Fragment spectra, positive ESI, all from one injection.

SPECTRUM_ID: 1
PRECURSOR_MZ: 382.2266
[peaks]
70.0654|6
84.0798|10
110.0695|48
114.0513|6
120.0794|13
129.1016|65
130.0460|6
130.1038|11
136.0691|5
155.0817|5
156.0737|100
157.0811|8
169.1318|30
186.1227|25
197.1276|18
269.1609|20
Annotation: Fragments with one fitting formula: 84.0798 C5H10N+, 70.0654 C4H8N+. Observed at 2.4 min.

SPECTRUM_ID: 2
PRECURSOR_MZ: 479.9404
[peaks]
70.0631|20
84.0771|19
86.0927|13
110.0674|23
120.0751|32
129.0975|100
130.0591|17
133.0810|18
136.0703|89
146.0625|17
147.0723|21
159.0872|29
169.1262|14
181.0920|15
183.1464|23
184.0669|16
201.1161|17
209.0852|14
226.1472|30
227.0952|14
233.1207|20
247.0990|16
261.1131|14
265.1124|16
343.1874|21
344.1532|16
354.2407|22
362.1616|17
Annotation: Fragments with one fitting formula: 70.0631 C4H8N+. Possible markers: 70.0631 (proline immonium). Observed at 3.1 min.

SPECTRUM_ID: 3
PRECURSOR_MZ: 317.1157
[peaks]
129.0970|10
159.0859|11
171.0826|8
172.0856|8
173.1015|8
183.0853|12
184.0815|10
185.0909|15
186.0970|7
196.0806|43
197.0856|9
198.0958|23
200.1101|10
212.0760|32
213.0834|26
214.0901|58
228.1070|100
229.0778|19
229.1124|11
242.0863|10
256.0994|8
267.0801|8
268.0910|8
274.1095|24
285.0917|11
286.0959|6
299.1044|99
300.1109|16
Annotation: Neutral losses: H2O to 299.1044, CH4O to 285.0917, HNCO to 274.1095, C2H5NO2 to 242.0863. Observed at 3.3 min.

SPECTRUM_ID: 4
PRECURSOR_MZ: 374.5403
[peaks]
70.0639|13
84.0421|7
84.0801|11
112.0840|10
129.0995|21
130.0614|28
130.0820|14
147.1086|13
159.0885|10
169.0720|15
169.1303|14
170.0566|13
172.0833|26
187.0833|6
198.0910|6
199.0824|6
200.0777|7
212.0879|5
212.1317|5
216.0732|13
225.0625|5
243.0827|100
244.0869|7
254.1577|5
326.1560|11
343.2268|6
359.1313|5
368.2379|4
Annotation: Fragments with one fitting formula: 84.0801 C5H10N+, 70.0639 C4H8N+. Observed at 2.8 min.

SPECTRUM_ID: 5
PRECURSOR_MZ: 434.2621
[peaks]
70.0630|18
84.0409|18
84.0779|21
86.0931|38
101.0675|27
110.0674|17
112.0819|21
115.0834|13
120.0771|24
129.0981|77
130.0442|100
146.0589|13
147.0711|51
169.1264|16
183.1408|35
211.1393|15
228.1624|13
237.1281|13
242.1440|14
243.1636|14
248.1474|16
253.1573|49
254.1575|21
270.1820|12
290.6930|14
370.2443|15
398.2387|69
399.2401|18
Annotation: Best ion formula, uncertain: C21H37N3NaO5+. This ion alone may not settle the call. Observed at 3.3 min.
Fragment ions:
  70.0630 C4H8N+
  84.0409 C2H7NNaO+
  110.0674 C3H9N3Na+
  112.0819 C3H11N3Na+
  146.0589 C9H8NO+
  211.1393 C9H20N2NaO2+
  237.1281 C17H17O+
  242.1440 C9H21N3NaO3+
  243.1636 C10H24N2NaO3+
  248.1474 C11H22NO5+
  370.2443 C20H33N3NaO2+ (loss of CH2O2 + H2O)

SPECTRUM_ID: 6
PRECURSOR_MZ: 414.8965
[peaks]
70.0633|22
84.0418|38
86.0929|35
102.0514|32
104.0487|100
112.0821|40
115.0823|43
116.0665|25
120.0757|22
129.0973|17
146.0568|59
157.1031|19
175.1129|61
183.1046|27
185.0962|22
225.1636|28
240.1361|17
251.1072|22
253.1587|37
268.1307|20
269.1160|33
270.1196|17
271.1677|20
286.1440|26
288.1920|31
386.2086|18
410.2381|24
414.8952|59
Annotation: Fragments with one fitting formula: 70.0633 C4H8N+. Possible markers: 70.0633 (proline immonium). Observed at 3.2 min.

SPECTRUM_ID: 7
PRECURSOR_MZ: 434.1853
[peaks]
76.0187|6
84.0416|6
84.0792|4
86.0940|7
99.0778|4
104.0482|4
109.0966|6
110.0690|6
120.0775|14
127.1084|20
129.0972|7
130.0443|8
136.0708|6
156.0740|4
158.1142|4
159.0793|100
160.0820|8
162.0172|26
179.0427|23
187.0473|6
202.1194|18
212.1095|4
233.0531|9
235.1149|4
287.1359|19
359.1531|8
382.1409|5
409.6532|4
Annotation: Fragments with one fitting formula: 86.0940 C5H12N+. Observed at 3.6 min.

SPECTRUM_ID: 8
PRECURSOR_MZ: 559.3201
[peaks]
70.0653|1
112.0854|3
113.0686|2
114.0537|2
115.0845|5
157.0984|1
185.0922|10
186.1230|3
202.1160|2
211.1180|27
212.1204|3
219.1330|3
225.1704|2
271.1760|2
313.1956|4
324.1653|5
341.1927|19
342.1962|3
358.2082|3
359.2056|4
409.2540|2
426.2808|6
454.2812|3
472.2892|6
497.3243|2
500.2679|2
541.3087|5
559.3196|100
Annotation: Ion C23H43N8O8+, likely [M+H]+ of C23H42N8O8; structure open. Observed at 2.2 min.
Fragment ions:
  70.0653 C4H8N+
  112.0854 C5H10N3+
  114.0537 C5H8NO2+
  157.0984 C12H13+
  185.0922 C8H13N2O3+
  186.1230 C8H16N3O2+
  202.1160 C8H16N3O3+
  225.1704 C11H21N4O+
  454.2812 C18H40N5O8+
  472.2892 C20H38N7O6+ (loss of C3H5NO2)
  500.2679 C22H38N5O8+ (loss of CH5N3)
  541.3087 C23H41N8O7+ (loss of H2O)
  559.3196 C23H43N8O8+ precursor

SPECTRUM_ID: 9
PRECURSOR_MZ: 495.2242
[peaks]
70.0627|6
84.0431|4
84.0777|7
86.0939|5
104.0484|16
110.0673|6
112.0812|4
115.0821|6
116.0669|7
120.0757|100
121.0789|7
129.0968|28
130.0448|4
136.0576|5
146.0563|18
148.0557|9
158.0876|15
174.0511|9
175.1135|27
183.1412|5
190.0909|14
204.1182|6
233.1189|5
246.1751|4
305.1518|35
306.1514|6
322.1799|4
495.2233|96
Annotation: Fragments with one fitting formula: 86.0939 C5H12N+, 70.0627 C4H8N+. Observed at 3.2 min.

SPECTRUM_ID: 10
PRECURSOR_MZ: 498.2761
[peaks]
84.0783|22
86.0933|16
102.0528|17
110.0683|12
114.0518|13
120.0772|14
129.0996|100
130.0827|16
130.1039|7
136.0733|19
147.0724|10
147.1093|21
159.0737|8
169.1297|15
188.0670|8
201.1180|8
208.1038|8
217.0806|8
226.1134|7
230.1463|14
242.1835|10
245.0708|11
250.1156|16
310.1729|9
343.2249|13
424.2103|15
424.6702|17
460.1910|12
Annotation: Fragments with one fitting formula: 102.0528 C4H8NO2+, 84.0783 C5H10N+. Possible markers: 84.0783 (lysine or pipecolate immonium). Observed at 2.8 min.

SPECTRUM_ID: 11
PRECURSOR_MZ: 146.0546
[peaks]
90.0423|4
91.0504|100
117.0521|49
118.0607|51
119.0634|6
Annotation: Candidate ion formulas, none certain: C4H8N3O3+ 0.41. Neutral losses: CO to 118.0607. Fragments with one fitting formula: 117.0521 C5H9O3+. Observed at 3.2 min.

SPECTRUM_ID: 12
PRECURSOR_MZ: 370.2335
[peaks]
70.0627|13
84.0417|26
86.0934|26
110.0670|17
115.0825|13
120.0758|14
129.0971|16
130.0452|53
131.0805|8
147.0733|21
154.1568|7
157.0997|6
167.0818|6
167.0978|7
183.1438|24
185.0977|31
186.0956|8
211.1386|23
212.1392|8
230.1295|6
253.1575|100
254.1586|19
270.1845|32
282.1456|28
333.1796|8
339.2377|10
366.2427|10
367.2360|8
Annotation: Fragments with one fitting formula: 154.1568 C10H20N+, 70.0627 C4H8N+. Observed at 3.1 min.

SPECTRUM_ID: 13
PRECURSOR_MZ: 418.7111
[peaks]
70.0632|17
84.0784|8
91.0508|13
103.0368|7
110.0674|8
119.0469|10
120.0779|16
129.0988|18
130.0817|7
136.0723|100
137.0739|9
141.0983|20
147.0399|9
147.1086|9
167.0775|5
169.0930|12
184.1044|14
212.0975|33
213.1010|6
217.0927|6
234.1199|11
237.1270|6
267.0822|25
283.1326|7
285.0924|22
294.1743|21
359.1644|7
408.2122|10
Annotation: Fragments with one fitting formula: 103.0368 C4H7O3+, 84.0784 C5H10N+, 70.0632 C4H8N+. Possible markers: 70.0632 (proline immonium). Observed at 2.9 min.

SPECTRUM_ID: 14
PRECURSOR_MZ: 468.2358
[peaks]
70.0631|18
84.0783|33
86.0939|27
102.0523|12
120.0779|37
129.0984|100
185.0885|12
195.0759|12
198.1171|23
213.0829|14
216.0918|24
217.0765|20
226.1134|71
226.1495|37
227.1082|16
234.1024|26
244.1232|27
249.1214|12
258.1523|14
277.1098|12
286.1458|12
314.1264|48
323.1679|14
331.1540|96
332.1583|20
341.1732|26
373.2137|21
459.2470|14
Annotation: Fragments with one fitting formula: 102.0523 C4H8NO2+, 86.0939 C5H12N+, 84.0783 C5H10N+, 70.0631 C4H8N+. Possible markers: 86.0939 (leucine or isoleucine immonium), 84.0783 (lysine or pipecolate immonium), 70.0631 (proline immonium). Observed at 3.0 min.

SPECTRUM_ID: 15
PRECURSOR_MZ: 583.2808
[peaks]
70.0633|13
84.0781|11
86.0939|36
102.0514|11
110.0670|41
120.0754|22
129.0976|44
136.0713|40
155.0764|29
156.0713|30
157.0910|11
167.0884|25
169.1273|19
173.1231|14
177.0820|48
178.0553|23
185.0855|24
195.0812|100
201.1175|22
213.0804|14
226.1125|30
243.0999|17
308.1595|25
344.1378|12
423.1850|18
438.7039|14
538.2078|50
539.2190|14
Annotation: Fragments with one fitting formula: 86.0939 C5H12N+, 70.0633 C4H8N+. Possible markers: 86.0939 (leucine or isoleucine immonium). Observed at 3.4 min.

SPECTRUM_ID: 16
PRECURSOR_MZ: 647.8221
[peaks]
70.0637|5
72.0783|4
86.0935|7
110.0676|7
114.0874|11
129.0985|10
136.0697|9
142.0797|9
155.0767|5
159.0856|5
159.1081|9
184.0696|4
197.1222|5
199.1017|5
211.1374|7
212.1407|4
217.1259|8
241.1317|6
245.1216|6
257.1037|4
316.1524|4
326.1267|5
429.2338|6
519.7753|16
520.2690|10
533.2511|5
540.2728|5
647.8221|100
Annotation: Fragments with one fitting formula: 72.0783 C4H10N+, 70.0637 C4H8N+. Possible markers: 70.0637 (proline immonium). Observed at 3.2 min.

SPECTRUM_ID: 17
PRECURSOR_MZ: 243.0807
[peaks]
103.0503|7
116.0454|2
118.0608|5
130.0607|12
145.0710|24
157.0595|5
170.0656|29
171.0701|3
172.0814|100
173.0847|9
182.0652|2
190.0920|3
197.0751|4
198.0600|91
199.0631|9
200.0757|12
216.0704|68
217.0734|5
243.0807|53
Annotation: Neutral losses: HCN to 216.0704, HNCO to 200.0757, CH3NO to 198.0600. Observed at 3.5 min.

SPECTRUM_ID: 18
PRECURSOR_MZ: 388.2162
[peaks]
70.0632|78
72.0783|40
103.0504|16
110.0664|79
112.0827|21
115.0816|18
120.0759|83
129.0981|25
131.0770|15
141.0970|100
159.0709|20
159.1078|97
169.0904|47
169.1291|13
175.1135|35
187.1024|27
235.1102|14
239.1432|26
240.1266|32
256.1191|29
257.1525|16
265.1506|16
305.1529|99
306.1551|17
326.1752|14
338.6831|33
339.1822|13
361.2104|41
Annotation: Fragments with one fitting formula: 72.0783 C4H10N+, 70.0632 C4H8N+. Possible markers: 70.0632 (proline immonium). Observed at 3.1 min.

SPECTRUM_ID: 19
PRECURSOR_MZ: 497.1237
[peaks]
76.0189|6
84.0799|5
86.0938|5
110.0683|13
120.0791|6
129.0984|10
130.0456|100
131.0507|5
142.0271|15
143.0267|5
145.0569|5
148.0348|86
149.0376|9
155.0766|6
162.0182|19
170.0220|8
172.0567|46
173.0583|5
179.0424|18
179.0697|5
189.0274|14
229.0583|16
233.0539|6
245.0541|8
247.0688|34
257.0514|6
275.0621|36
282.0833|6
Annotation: Ion C20H25N4O9S+, likely [M+H]+ of C20H24N4O9S; structure open. Class: Carboxylic acids and derivatives. Observed at 2.9 min.
Fragment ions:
  84.0799 C5H10N+
  120.0791 C8H10N+
  143.0267 C5H7N2OS+
  148.0348 C3H6N3O4+
  179.0424 C8H7N2O3+
  179.0697 C10H11O3+
  282.0833 C15H12N3O3+

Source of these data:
Organism or sample type: Mus musculus
Acquired on: impact
Method: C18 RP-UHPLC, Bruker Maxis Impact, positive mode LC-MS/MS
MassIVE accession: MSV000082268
